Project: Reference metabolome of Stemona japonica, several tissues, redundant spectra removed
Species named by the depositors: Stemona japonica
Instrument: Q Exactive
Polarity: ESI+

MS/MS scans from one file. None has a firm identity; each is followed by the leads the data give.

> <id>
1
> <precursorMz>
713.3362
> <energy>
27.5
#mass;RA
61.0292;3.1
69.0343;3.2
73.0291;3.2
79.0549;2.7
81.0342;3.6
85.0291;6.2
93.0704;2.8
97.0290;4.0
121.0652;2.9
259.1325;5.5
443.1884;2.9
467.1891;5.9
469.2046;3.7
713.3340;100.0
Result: Fragments with one fitting formula: 121.0652 C8H9O+, 97.0290 C5H5O2+, 93.0704 C7H9+, 79.0549 C6H7+. Formula: undetermined. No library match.

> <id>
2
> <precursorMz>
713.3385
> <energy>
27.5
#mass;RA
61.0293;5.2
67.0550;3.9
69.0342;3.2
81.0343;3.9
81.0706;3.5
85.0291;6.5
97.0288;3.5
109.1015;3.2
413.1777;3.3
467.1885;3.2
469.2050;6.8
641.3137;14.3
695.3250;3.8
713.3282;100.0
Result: Fragments with one fitting formula: 109.1015 C8H13+, 97.0288 C5H5O2+. Formula: undetermined. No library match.

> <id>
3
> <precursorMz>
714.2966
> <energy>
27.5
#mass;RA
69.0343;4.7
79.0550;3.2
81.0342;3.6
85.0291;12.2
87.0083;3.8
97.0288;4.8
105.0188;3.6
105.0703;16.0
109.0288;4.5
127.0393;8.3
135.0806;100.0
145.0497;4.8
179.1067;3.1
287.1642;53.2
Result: Best ion formula, uncertain: C33H48NO16+. Confidence 0.63.
Peaks: 69.0343 C4H5O+ | 85.0291 C4H5O2+ | 97.0288 C5H5O2+ | 105.0703 C8H9+ | 109.0288 C6H5O2+ | 127.0393 C6H7O3+ | 135.0806 C9H11O+ | 145.0497 C6H9O4+ | 287.1642 C18H23O3+

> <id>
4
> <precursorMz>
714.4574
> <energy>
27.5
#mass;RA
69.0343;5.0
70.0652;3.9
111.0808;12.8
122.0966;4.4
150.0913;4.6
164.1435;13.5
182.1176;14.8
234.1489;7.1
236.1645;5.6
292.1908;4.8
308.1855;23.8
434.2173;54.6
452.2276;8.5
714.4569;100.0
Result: Formula candidates: C41H64NO9+ 0.62. If C41H64NO9+: main product ions: 452.2276 C23H34NO8+, 434.2173 C23H32NO7+, 308.1855 C17H26NO4+, 292.1908 C17H26NO3+, 236.1645 C14H22NO2+, 234.1489 C14H20NO2+, 182.1176 C10H16NO2+, 164.1435 C11H18N+, 150.0913 C9H12NO+, 122.0966 C8H12N+, 111.0808 C7H11O+, 70.0652 C4H8N+, 69.0343 C4H5O+. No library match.

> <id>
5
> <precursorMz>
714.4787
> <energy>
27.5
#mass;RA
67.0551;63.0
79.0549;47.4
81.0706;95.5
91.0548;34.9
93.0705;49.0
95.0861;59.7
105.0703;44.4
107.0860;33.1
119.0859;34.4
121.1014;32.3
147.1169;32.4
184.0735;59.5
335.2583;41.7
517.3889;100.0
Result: Fragments with one fitting formula: 147.1169 C11H15+, 121.1014 C9H13+, 119.0859 C9H11+, 107.0860 C8H11+, 105.0703 C8H9+, 95.0861 C7H11+, 93.0705 C7H9+, 91.0548 C7H7+. Often a marker: 91.0548 (benzyl or tropylium); isomers are possible. Formula: undetermined. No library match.

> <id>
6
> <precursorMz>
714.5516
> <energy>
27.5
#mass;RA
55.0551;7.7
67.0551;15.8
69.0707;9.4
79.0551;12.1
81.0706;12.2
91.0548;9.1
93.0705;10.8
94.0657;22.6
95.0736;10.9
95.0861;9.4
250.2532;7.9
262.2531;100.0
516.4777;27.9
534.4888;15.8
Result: A weak lead: HexCer 34:2;O3, C40H75NO9, [M+H]+. Confidence 0.60.
Peaks: 55.0551 C4H7+ | 67.0551 C5H7+ | 69.0707 C5H9+ | 79.0551 C6H7+ | 81.0706 C6H9+ | 91.0548 C7H7+ | 93.0705 C7H9+ | 94.0657 C6H8N+ | 95.0861 C7H11+ | 250.2532 C17H32N+ | 262.2531 C18H32N+ | 516.4777 C34H62NO2+ | 534.4888 C34H64NO3+

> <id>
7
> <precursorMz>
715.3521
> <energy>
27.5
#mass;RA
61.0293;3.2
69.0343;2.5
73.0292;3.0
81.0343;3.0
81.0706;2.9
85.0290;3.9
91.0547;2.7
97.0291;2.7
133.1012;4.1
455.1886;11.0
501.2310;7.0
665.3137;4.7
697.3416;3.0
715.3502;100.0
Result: Neutral losses: H2O to 697.3416. Fragments with one fitting formula: 133.1012 C10H13+, 91.0547 C7H7+, 85.0290 C4H5O2+. Often a marker: 91.0547 (benzyl or tropylium); isomers are possible. Formula: undetermined. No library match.

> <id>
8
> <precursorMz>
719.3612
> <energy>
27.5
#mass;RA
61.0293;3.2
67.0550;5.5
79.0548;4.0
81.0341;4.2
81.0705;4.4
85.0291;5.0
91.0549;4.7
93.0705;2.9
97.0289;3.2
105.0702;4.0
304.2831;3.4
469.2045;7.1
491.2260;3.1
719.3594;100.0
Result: Best ion formula, uncertain: C36H56NaO13+. Confidence 0.65.
Peaks: 61.0293 C2H5O2+ | 67.0550 C5H7+ | 79.0548 C6H7+ | 81.0341 C5H5O+ | 81.0705 C6H9+ | 85.0291 C4H5O2+ | 91.0549 C7H7+ | 93.0705 C7H9+ | 97.0289 C5H5O2+ | 105.0702 C8H9+ | 469.2045 C21H34NaO10+ | 719.3594 precursor

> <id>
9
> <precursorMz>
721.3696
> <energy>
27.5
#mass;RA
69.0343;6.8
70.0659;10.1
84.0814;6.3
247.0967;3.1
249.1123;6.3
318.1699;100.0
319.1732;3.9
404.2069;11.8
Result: Fragments with one fitting formula: 84.0814 C5H10N+. Formula candidates: C40H53N2O10+ 0.10. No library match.

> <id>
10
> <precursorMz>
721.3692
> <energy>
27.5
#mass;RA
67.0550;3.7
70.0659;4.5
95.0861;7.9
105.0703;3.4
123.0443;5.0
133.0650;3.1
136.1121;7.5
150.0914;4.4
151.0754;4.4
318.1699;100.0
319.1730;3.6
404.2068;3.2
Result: Fragments with one fitting formula: 136.1121 C9H14N+, 95.0861 C7H11+. Formula: undetermined. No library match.

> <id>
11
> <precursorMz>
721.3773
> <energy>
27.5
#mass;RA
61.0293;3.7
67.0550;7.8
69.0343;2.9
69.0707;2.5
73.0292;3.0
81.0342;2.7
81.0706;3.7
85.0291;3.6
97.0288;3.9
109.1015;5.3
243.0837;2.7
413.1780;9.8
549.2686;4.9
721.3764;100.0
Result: Fragments with one fitting formula: 109.1015 C8H13+, 97.0288 C5H5O2+. Formula: undetermined. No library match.

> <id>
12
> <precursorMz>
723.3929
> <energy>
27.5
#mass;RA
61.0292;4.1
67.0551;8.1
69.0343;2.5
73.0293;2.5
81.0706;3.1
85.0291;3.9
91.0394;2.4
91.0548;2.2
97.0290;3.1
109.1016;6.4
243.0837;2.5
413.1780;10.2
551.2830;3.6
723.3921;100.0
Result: Fragments with one fitting formula: 109.1016 C8H13+, 97.0290 C5H5O2+, 91.0548 C7H7+, 91.0394 C3H7O3+. Often a marker: 91.0548 (benzyl or tropylium); isomers are possible. Formula: undetermined. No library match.

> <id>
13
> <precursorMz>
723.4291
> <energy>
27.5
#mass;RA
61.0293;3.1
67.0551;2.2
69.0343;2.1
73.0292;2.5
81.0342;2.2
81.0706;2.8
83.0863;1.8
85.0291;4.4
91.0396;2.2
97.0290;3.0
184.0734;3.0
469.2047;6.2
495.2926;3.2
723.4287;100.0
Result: Fragments with one fitting formula: 97.0290 C5H5O2+, 91.0396 C3H7O3+. Formula: undetermined. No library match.

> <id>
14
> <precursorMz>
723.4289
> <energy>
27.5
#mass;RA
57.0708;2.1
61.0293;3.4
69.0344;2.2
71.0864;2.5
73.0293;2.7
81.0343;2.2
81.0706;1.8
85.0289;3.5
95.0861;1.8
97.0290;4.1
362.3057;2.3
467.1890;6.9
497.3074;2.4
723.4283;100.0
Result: Fragments with one fitting formula: 97.0290 C5H5O2+, 95.0861 C7H11+, 85.0289 C4H5O2+. Formula: undetermined. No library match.

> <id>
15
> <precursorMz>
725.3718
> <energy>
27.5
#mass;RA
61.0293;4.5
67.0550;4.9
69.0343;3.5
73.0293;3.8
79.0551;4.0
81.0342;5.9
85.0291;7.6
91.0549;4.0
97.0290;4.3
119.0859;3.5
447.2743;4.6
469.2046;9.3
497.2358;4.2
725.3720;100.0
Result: Fragments with one fitting formula: 119.0859 C9H11+, 97.0290 C5H5O2+, 85.0291 C4H5O2+. Formula: undetermined. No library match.

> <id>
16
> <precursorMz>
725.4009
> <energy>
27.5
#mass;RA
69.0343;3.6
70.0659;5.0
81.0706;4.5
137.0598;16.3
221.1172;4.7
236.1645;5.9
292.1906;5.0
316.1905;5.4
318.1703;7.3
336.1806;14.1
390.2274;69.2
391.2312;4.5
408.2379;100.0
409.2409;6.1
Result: Formula candidates: C40H57N2O10+ 0.22. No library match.

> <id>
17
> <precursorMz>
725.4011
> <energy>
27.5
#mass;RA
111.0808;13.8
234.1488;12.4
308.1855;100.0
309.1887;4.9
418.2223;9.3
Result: Fragments with one fitting formula: 111.0808 C7H11O+. Formula candidates: C40H57N2O10+ 0.14. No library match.

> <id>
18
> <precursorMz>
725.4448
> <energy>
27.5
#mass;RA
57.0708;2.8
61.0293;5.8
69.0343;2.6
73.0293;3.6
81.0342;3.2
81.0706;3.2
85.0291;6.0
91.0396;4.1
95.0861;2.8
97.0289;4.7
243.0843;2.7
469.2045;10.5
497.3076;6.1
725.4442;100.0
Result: Fragments with one fitting formula: 97.0289 C5H5O2+, 95.0861 C7H11+, 91.0396 C3H7O3+. Formula: undetermined. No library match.

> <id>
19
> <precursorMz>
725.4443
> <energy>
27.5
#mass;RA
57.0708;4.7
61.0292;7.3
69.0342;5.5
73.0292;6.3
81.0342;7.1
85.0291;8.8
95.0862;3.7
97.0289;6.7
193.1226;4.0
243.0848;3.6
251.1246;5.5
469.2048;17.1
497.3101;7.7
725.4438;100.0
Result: Fragments with one fitting formula: 97.0289 C5H5O2+. Formula: undetermined. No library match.

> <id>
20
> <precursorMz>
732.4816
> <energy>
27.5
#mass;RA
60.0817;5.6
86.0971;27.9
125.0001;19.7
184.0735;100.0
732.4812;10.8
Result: Formula candidates: C38H71NO10P+ 0.68. Top candidate: [M+H]+ of C38H70NO10P. If C38H71NO10P+: peaks explained: 184.0735 C5H15NO4P+, 125.0001 C2H6O4P+, 86.0971 C5H12N+, 60.0817 C3H10N+. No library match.

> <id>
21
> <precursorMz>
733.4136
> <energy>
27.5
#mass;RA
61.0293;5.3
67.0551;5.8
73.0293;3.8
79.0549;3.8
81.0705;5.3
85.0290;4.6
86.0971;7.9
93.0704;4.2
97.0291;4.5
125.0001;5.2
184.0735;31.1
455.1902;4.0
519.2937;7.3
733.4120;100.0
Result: Fragments with one fitting formula: 93.0704 C7H9+, 85.0290 C4H5O2+. Formula: undetermined. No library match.

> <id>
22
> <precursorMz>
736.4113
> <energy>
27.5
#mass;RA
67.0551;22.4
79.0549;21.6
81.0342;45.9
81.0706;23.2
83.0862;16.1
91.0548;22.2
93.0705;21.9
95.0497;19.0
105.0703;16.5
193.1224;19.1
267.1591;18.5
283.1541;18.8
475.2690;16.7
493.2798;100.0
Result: Fragments with one fitting formula: 105.0703 C8H9+, 95.0497 C6H7O+, 93.0705 C7H9+, 91.0548 C7H7+. Often a marker: 91.0548 (benzyl or tropylium); isomers are possible. Formula: undetermined. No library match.

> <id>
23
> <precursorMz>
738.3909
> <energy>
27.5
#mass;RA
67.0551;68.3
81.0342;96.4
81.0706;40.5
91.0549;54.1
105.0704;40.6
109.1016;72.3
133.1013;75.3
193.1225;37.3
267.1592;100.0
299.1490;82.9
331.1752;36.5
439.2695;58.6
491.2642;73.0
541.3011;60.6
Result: Best ion formula, uncertain: C34H60NO16+. Confidence 0.56.
Peaks: 67.0551 C5H7+ | 81.0342 C5H5O+ | 81.0706 C6H9+ | 91.0549 C7H7+ | 105.0704 C8H9+ | 109.1016 C8H13+ | 133.1013 C10H13+ | 193.1225 C12H17O2+ | 267.1592 C15H23O4+ | 299.1490 C15H23O6+ | 331.1752 C16H27O7+ | 439.2695 C24H39O7+ | 541.3011 C28H45O10+

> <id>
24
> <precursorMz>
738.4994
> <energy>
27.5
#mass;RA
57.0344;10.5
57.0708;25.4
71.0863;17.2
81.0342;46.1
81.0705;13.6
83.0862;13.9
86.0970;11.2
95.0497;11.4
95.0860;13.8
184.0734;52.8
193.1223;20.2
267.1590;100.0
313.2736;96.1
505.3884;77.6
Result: Fragments with one fitting formula: 95.0860 C7H11+, 95.0497 C6H7O+, 86.0970 C5H12N+. Formula: undetermined. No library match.

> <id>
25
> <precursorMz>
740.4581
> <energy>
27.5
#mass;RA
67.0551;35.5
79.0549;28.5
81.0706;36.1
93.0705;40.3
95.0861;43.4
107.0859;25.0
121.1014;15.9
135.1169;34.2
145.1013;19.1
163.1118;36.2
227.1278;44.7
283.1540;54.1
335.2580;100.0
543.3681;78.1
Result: Best ion formula, uncertain: C39H66NO12+. Confidence 0.64.
Peaks: 67.0551 C5H7+ | 79.0549 C6H7+ | 81.0706 C6H9+ | 93.0705 C7H9+ | 95.0861 C7H11+ | 107.0859 C8H11+ | 121.1014 C9H13+ | 135.1169 C10H15+ | 145.1013 C11H13+ | 163.1118 C11H15O+ | 227.1278 C12H19O4+ | 283.1540 C15H23O5+ | 335.2580 C21H35O3+ | 543.3681 C33H51O6+

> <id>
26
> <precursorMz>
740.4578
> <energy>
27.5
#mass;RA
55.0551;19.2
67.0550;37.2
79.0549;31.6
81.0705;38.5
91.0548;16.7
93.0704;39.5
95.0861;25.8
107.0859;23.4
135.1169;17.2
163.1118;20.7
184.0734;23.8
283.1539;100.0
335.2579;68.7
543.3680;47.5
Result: Best ion formula, uncertain: C39H66NO12+. Confidence 0.64.
Peaks: 55.0551 C4H7+ | 67.0550 C5H7+ | 79.0549 C6H7+ | 81.0705 C6H9+ | 91.0548 C7H7+ | 93.0704 C7H9+ | 95.0861 C7H11+ | 107.0859 C8H11+ | 135.1169 C10H15+ | 163.1118 C11H15O+ | 184.0734 C9H12O4+• | 283.1539 C15H23O5+ | 335.2579 C21H35O3+ | 543.3680 C33H51O6+

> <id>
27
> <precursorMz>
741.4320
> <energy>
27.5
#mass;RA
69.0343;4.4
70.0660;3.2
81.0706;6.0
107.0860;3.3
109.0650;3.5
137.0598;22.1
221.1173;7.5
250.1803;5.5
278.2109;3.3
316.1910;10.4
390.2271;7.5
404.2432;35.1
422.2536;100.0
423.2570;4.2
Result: Formula candidates: C41H61N2O10+ 0.23. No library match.

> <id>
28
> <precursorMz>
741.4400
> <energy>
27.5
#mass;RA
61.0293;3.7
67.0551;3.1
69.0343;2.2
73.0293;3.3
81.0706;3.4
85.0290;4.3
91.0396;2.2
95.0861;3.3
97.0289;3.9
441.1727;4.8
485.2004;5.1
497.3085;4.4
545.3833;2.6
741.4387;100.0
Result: Fragments with one fitting formula: 97.0289 C5H5O2+, 95.0861 C7H11+, 91.0396 C3H7O3+, 85.0290 C4H5O2+. Formula: undetermined. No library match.

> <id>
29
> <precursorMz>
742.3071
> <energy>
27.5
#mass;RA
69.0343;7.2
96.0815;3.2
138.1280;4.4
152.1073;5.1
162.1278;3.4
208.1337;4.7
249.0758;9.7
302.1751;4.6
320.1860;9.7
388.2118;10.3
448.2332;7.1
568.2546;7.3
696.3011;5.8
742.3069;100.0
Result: Neutral losses: CH2O2 to 696.3011. Formula candidates: C38H48NO14+ 0.64. If C38H48NO14+: assigned ions: 696.3011 C37H46NO12+, 568.2546 C31H38NO9+, 448.2332 C24H34NO7+, 388.2118 C22H30NO5+, 320.1860 C18H26NO4+, 302.1751 C18H24NO3+, 249.0758 C13H13O5+, 208.1337 C12H18NO2+, 162.1278 C11H16N+, 152.1073 C9H14NO+, 138.1280 C9H16N+, 96.0815 C6H10N+, 69.0343 C4H5O+. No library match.
